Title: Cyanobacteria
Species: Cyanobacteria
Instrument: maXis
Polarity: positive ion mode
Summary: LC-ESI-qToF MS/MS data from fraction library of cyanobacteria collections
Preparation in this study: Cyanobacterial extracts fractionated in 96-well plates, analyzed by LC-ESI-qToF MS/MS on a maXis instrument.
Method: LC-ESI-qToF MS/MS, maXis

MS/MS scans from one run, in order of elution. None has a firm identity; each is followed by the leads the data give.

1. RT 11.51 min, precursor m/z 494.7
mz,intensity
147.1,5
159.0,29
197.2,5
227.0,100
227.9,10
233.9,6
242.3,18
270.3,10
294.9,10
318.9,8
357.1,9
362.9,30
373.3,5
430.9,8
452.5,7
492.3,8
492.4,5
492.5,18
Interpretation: Reads as inorganic or metal-containing ion. A better scan would help confirm this. (p = 0.60)

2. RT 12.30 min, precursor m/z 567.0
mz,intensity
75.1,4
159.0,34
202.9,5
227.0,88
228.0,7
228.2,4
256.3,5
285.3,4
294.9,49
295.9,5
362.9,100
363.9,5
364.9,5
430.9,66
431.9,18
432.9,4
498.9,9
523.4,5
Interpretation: Reads as inorganic or metal-containing ion. (p = 0.80)

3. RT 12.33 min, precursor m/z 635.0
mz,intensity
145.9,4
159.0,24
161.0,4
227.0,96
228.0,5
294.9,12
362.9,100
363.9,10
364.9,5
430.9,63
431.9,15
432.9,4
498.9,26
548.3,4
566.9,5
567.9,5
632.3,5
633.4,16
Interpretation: Reads as inorganic or metal-containing ion. (p = 0.80)
